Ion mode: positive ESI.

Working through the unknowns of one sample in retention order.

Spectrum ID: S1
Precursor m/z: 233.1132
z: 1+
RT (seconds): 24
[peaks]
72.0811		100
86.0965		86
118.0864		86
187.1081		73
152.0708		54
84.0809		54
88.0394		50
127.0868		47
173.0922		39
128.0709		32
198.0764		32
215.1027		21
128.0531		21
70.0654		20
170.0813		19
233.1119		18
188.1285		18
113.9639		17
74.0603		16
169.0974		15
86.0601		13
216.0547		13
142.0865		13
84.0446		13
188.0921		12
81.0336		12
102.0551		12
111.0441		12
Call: Tentatively Aspartyl-Valine, CC(C)C(NC(=O)C(N)CC(=O)O)C(=O)O or a related isomer (C9H16N2O5, [M+H]+). Likely class: Carboxylic acids and derivatives.
Assigned peaks: m/z 70.0654 C4H8N+; m/z 72.0811 C4H10N+; m/z 74.0603 C3H8NO+; m/z 81.0336 C5H5O+; m/z 84.0446 C4H6NO+; m/z 84.0809 C5H10N+; m/z 86.0601 C4H8NO+; m/z 86.0965 C5H12N+; m/z 88.0394 C3H6NO2+; m/z 102.0551 C4H8NO2+; m/z 111.0441 C6H7O2+; m/z 118.0864 C5H12NO2+; m/z 127.0868 C6H11N2O+; m/z 128.0709 C6H10NO2+; m/z 142.0865 C7H12NO2+; m/z 152.0708 C8H10NO2+; m/z 169.0974 C8H13N2O2+; m/z 170.0813 C8H12NO3+; m/z 173.0922 C7H13N2O3+; m/z 187.1081 C8H15N2O3+; m/z 188.0921 C8H14NO4+; m/z 198.0764 C9H12NO4+; m/z 215.1027 C9H15N2O4+; m/z 233.1119 C9H17N2O5+ (precursor)
Ranked candidates for C9H16N2O5 [M+H]+: Aspartyl-Valine, CC(C)C(NC(=O)C(N)CC(=O)O)C(=O)O 19%; none of these 81%

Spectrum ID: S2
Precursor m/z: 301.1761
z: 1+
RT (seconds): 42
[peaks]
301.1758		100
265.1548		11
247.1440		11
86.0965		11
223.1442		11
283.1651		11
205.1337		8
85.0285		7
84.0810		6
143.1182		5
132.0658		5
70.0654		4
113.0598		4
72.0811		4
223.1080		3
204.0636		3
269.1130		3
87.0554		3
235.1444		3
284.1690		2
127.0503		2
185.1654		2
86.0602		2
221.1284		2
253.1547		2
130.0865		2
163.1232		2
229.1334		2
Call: Ion formula probably C14H25N2O5+. A better scan would help confirm this.
Assigned peaks: m/z 70.0654 C4H8N+; m/z 72.0811 C4H10N+; m/z 84.0810 C5H10N+; m/z 85.0285 C4H5O2+; m/z 86.0602 C4H8NO+; m/z 86.0965 C5H12N+; m/z 87.0554 C3H7N2O+; m/z 113.0598 C6H9O2+; m/z 127.0503 C5H7N2O2+; m/z 130.0865 C6H12NO2+; m/z 132.0658 C5H10NO3+; m/z 143.1182 C7H15N2O+; m/z 163.1232 C10H15N2+; m/z 185.1654 C10H21N2O+; m/z 205.1337 C12H17N2O+; m/z 221.1284 C12H17N2O2+; m/z 223.1080 C11H15N2O3+; m/z 223.1442 C12H19N2O2+; m/z 229.1334 C14H17N2O+; m/z 235.1444 C13H19N2O2+; m/z 247.1440 C14H19N2O2+; m/z 253.1547 C13H21N2O3+; m/z 265.1548 C14H21N2O3+; m/z 283.1651 C14H23N2O4+; m/z 301.1758 C14H25N2O5+ (precursor)
Ranked candidates for C14H24N2O5 [M+H]+: CC12CN3CC(C)(CN(C1)C3C(O)C(O)C(O)CO)C2=O 12%; none of these 88%

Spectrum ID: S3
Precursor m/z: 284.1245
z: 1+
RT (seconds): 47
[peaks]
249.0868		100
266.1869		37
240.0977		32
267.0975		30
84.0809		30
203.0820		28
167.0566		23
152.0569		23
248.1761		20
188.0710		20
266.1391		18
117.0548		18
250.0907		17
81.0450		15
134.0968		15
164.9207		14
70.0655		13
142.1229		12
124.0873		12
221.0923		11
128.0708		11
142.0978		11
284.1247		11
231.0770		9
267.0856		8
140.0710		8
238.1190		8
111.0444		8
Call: Ion formula probably C12H18N3O5+. The call may need more than this one scan.
Assigned peaks: m/z 70.0655 C4H8N+; m/z 81.0450 C4H5N2+; m/z 84.0809 C5H10N+; m/z 111.0444 C6H7O2+; m/z 117.0548 C5H9O3+; m/z 124.0873 C6H10N3+; m/z 128.0708 C6H10NO2+; m/z 134.0968 C9H12N+; m/z 140.0710 C7H10NO2+; m/z 142.0978 C6H12N3O+; m/z 142.1229 C8H16NO+; m/z 188.0710 C11H10NO2+; m/z 203.0820 C11H11N2O2+; m/z 221.0923 C11H13N2O3+; m/z 231.0770 C12H11N2O3+; m/z 238.1190 C11H16N3O3+; m/z 240.0977 C10H14N3O4+; m/z 249.0868 C12H13N2O4+; m/z 267.0975 C12H15N2O5+; m/z 284.1247 C12H18N3O5+ (precursor)

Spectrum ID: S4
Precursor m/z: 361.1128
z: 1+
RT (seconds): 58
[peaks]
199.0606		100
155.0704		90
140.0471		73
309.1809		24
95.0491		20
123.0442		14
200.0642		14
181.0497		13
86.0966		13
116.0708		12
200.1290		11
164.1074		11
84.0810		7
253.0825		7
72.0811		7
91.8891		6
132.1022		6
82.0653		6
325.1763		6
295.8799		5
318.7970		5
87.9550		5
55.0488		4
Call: Precursor loses C6H10O5 to 199.0606, C6H12O6 to 181.0497. By mass alone: 164.1074 C10H14NO+, 155.0704 C8H11O3+, 132.1022 C6H14NO2+, 123.0442 C7H7O2+, 116.0708 C5H10NO2+, 95.0491 C6H7O+, 86.0966 C5H12N+, 84.0810 C5H10N+, 82.0653 C5H8N+, 72.0811 C4H10N+. No confident formula. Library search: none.

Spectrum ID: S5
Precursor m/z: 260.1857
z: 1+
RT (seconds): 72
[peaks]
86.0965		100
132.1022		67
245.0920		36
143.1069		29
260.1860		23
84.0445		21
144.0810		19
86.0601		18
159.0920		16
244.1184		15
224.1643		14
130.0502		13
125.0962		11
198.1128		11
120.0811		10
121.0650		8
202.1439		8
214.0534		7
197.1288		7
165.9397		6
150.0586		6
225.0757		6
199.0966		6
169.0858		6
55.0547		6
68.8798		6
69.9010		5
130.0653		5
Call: Ion formula probably C13H26NO4+. A better scan would help confirm this.
Assigned peaks: m/z 55.0547 C4H7+; m/z 84.0445 C4H6NO+; m/z 86.0601 C4H8NO+; m/z 86.0965 C5H12N+; m/z 120.0811 C8H10N+; m/z 121.0650 C8H9O+; m/z 125.0962 C8H13O+; m/z 130.0502 C5H8NO3+; m/z 130.0653 C9H8N+; m/z 132.1022 C6H14NO2+; m/z 143.1069 C8H15O2+; m/z 144.0810 C10H10N+; m/z 198.1128 C10H16NO3+; m/z 202.1439 C10H20NO3+; m/z 224.1643 C13H22NO2+; m/z 260.1860 C13H26NO4+ (precursor)

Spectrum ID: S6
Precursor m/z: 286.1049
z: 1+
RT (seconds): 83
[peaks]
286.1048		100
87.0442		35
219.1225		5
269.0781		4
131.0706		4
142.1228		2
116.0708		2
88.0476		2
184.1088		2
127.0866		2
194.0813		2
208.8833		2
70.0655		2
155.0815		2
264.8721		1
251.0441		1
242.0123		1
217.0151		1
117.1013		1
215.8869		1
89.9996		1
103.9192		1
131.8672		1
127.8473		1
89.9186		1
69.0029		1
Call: Ion formula probably C14H17NNaO4+.
Assigned peaks: m/z 70.0655 C4H8N+; m/z 87.0442 C4H7O2+; m/z 116.0708 C5H10NO2+; m/z 131.0706 C6H11O3+; m/z 194.0813 C10H12NO3+; m/z 269.0781 C14H14NaO4+; m/z 286.1048 C14H17NNaO4+ (precursor)

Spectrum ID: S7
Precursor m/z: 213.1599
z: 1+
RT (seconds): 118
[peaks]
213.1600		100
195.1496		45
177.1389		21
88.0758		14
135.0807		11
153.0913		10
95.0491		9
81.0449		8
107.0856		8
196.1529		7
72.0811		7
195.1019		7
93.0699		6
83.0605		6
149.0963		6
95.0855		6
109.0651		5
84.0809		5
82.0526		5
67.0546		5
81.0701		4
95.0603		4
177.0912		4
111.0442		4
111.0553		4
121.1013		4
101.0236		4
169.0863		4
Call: Ion formula probably C11H21N2O2+.
Assigned peaks: m/z 67.0546 C5H7+; m/z 72.0811 C4H10N+; m/z 81.0449 C4H5N2+; m/z 81.0701 C6H9+; m/z 83.0605 C4H7N2+; m/z 84.0809 C5H10N+; m/z 88.0758 C4H10NO+; m/z 93.0699 C7H9+; m/z 95.0491 C6H7O+; m/z 95.0603 C5H7N2+; m/z 95.0855 C7H11+; m/z 107.0856 C8H11+; m/z 109.0651 C7H9O+; m/z 111.0442 C6H7O2+; m/z 111.0553 C5H7N2O+; m/z 121.1013 C9H13+; m/z 135.0807 C9H11O+; m/z 149.0963 C10H13O+; m/z 153.0913 C9H13O2+; m/z 177.1389 C11H17N2+; m/z 195.1496 C11H19N2O+; m/z 213.1600 C11H21N2O2+ (precursor)

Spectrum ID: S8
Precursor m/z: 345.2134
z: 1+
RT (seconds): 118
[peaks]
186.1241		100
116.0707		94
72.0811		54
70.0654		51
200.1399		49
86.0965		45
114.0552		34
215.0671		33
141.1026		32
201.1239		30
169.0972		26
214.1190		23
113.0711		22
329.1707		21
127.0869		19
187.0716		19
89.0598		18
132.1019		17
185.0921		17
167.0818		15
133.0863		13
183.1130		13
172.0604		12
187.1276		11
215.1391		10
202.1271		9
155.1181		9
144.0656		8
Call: Ion formula probably C15H29N4O5+.
Assigned peaks: m/z 70.0654 C4H8N+; m/z 72.0811 C4H10N+; m/z 86.0965 C5H12N+; m/z 89.0598 C4H9O2+; m/z 113.0711 C5H9N2O+; m/z 114.0552 C5H8NO2+; m/z 116.0707 C5H10NO2+; m/z 127.0869 C6H11N2O+; m/z 132.1019 C6H14NO2+; m/z 133.0863 C6H13O3+; m/z 141.1026 C7H13N2O+; m/z 144.0656 C6H10NO3+; m/z 155.1181 C8H15N2O+; m/z 167.0818 C8H11N2O2+; m/z 169.0972 C8H13N2O2+; m/z 172.0604 C7H10NO4+; m/z 183.1130 C9H15N2O2+; m/z 185.0921 C8H13N2O3+; m/z 186.1241 C8H16N3O2+; m/z 187.0716 C7H11N2O4+; m/z 200.1399 C9H18N3O2+; m/z 201.1239 C9H17N2O3+; m/z 214.1190 C9H16N3O3+; m/z 215.0671 C8H11N2O5+; m/z 215.1391 C10H19N2O3+

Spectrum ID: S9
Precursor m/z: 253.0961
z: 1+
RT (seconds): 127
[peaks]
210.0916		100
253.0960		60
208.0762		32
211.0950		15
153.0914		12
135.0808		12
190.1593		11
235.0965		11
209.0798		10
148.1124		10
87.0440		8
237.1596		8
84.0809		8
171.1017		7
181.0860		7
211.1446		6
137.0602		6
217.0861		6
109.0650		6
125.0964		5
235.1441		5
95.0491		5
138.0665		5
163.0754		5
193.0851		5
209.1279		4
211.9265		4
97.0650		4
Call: Precursor loses HNCO to 210.0916. By mass alone: 171.1017 C9H15O3+, 137.0602 C8H9O2+, 135.0808 C9H11O+, 109.0650 C7H9O+, 87.0440 C4H7O2+, 84.0809 C5H10N+. No confident formula. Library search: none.

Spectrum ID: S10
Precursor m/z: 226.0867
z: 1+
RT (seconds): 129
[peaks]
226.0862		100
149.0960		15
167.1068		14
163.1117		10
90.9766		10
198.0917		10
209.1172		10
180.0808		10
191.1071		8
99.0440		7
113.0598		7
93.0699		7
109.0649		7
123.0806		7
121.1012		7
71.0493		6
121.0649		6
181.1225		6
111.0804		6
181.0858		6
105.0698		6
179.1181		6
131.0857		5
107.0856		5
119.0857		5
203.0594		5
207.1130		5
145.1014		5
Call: Precursor loses CO to 198.0917, CH2O2 to 180.0808. By mass alone: 163.1117 C11H15O+, 149.0960 C10H13O+, 131.0857 C10H11+, 105.0698 C8H9+, 93.0699 C7H9+, 71.0493 C4H7O+. No confident formula. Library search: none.

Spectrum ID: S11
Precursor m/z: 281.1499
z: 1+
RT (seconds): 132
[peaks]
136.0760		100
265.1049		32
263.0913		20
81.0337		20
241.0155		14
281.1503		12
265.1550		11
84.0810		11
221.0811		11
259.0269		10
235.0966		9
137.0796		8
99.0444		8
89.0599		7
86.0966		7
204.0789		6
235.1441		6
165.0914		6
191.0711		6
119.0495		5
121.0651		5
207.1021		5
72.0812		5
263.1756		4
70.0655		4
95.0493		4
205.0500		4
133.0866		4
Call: Tentatively Tyrosyl-Valine, CC(C)C(NC(=O)C(N)Cc1ccc(O)cc1)C(=O)O or a related isomer (C14H20N2O4, [M+H]+).
Assigned peaks: m/z 70.0655 C4H8N+; m/z 72.0812 C4H10N+; m/z 81.0337 C5H5O+; m/z 84.0810 C5H10N+; m/z 86.0966 C5H12N+; m/z 95.0493 C6H7O+; m/z 99.0444 C5H7O2+; m/z 119.0495 C8H7O+; m/z 121.0651 C8H9O+; m/z 136.0760 C8H10NO+; m/z 165.0914 C10H13O2+; m/z 191.0711 C11H11O3+; m/z 207.1021 C12H15O3+; m/z 221.0811 C12H13O4+; m/z 235.0966 C13H15O4+; m/z 235.1441 C13H19N2O2+; m/z 281.1503 C14H21N2O4+ (precursor)
Ranked candidates for C14H20N2O4 [M+H]+: Tyrosyl-Valine, CC(C)C(NC(=O)C(N)Cc1ccc(O)cc1)C(=O)O 15%; none of these 85%

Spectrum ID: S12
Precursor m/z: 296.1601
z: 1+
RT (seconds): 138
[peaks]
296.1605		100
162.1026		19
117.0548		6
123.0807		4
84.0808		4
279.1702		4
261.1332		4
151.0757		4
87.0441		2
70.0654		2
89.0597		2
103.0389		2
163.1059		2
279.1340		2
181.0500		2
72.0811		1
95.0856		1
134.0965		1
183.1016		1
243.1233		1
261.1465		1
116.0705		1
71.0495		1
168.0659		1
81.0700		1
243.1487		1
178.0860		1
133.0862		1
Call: Tentative formulas, best first: C14H22N3O4+ (77% of fragment height). The first would be C14H21N3O4 as [M+H]+. Assuming C14H22N3O4+: fragments: 279.1340 C14H19N2O4+, 183.1016 C10H15O3+, 181.0500 C9H9O4+, 178.0860 C10H12NO2+, 168.0659 C8H10NO3+, 162.1026 C9H12N3+, 151.0757 C9H11O2+, 134.0965 C9H12N+, 123.0807 C8H11O+, 117.0548 C5H9O3+, 116.0705 C5H10NO2+, 103.0389 C4H7O3+, 95.0856 C7H11+, 87.0441 C4H7O2+, 84.0808 C5H10N+, 81.0700 C6H9+, 72.0811 C4H10N+, 71.0495 C4H7O+, 70.0654 C4H8N+. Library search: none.

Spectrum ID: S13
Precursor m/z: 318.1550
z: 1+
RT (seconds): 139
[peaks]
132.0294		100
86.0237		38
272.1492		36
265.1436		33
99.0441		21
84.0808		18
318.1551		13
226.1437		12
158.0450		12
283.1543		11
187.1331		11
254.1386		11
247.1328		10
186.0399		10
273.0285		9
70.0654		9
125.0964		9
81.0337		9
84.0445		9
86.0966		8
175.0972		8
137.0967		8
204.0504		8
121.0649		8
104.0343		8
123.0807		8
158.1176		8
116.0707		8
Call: Ion formula probably C14H24NO7+.
Assigned peaks: m/z 70.0654 C4H8N+; m/z 81.0337 C5H5O+; m/z 84.0445 C4H6NO+; m/z 84.0808 C5H10N+; m/z 86.0237 C3H4NO2+; m/z 86.0966 C5H12N+; m/z 99.0441 C5H7O2+; m/z 104.0343 C3H6NO3+; m/z 116.0707 C5H10NO2+; m/z 121.0649 C8H9O+; m/z 123.0807 C8H11O+; m/z 125.0964 C8H13O+; m/z 132.0294 C4H6NO4+; m/z 137.0967 C9H13O+; m/z 158.0450 C6H8NO4+; m/z 158.1176 C8H16NO2+; m/z 175.0972 C8H15O4+; m/z 186.0399 C7H8NO5+; m/z 187.1331 C10H19O3+; m/z 204.0504 C7H10NO6+; m/z 226.1437 C12H20NO3+; m/z 254.1386 C13H20NO4+; m/z 272.1492 C13H22NO5+; m/z 318.1551 C14H24NO7+ (precursor)

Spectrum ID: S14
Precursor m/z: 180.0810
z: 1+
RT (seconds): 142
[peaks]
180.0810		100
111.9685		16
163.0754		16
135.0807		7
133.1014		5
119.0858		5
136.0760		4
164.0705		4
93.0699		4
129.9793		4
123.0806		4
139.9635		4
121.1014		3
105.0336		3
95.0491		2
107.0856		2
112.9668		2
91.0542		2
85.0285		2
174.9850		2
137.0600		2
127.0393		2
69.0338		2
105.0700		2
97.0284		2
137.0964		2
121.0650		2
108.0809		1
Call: Ion formula probably C13H10N+. Possibly formed in the source.

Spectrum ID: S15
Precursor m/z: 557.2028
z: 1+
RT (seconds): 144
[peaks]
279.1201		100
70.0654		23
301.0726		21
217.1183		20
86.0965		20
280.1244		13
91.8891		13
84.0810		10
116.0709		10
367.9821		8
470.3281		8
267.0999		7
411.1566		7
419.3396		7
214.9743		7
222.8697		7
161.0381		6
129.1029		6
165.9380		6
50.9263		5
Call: By mass alone: 116.0709 C5H10NO2+, 86.0965 C5H12N+, 84.0810 C5H10N+, 70.0654 C4H8N+. No confident formula. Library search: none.

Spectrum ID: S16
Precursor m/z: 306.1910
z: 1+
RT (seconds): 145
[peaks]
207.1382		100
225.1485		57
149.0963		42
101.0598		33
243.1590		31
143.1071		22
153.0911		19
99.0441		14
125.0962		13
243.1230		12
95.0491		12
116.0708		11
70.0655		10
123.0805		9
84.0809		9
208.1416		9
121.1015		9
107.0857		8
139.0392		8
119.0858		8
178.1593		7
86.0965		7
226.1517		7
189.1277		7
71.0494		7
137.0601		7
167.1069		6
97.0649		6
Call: Likely formula C14H24O6 ([M+NH4]+, ion C14H28NO6+).
Assigned peaks: m/z 71.0494 C4H7O+; m/z 95.0491 C6H7O+; m/z 97.0649 C6H9O+; m/z 99.0441 C5H7O2+; m/z 101.0598 C5H9O2+; m/z 107.0857 C8H11+; m/z 119.0858 C9H11+; m/z 121.1015 C9H13+; m/z 123.0805 C8H11O+; m/z 125.0962 C8H13O+; m/z 137.0601 C8H9O2+; m/z 139.0392 C7H7O3+; m/z 143.1071 C8H15O2+; m/z 149.0963 C10H13O+; m/z 153.0911 C9H13O2+; m/z 167.1069 C10H15O2+; m/z 178.1593 C12H20N+; m/z 189.1277 C13H17O+; m/z 207.1382 C13H19O2+; m/z 225.1485 C13H21O3+; m/z 243.1230 C12H19O5+; m/z 243.1590 C13H23O4+

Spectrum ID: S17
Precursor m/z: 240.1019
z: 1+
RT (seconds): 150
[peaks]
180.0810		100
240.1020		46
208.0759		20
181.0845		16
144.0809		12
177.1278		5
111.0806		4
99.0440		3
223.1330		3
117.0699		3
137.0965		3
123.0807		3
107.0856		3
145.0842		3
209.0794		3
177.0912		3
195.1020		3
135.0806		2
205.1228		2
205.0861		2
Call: Ion formula probably C15H14NO2+.
Assigned peaks: m/z 144.0809 C10H10N+; m/z 180.0810 C13H10N+; m/z 208.0759 C14H10NO+; m/z 240.1020 C15H14NO2+ (precursor)
Ranked candidates for C15H13NO2 [M+H]+: Hydroxyacetylaminofluorene, CC(=O)N(O)c1ccc2c(c1)Cc1ccccc1-2 12%; methyl 1-methylbenzo[g]indole-3-carboxylate, COC(=O)c1cn(C)c2c1ccc1ccccc12 4%; none of these 84%

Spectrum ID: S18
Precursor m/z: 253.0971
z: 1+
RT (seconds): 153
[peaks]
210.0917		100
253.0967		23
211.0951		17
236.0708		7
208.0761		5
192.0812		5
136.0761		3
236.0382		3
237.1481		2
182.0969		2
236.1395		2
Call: Tentatively Oxcarbazepine, NC(=O)N1c2ccccc2CC(=O)c2ccccc21 or a related isomer (C15H12N2O2, [M+H]+). Likely class: Benzazepines.
Assigned peaks: m/z 192.0812 C14H10N+; m/z 208.0761 C14H10NO+; m/z 210.0917 C14H12NO+; m/z 236.0708 C15H10NO2+; m/z 253.0967 C15H13N2O2+ (precursor)
Ranked candidates for C15H12N2O2 [M+H]+: Oxcarbazepine, NC(=O)N1c2ccccc2CC(=O)c2ccccc21 36%; NC(=O)N1C2=CC3OC3C=C2C=Cc2ccccc21 10%; Carbamazepine-10,11-epoxide, NC(=O)N1c2ccccc2C2OC2c2ccccc21 4%; 2-Hydroxycarbamazepine, NC(=O)N1c2ccccc2C=Cc2cc(O)ccc21 3%; none of these 47%

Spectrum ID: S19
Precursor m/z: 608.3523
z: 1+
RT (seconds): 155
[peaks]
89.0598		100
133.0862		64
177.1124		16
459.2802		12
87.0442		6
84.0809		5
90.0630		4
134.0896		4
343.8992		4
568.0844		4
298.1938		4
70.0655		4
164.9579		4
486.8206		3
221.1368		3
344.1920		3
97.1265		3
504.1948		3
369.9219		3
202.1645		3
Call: By mass alone: 133.0862 C6H13O3+, 89.0598 C4H9O2+, 87.0442 C4H7O2+, 84.0809 C5H10N+. No confident formula. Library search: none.
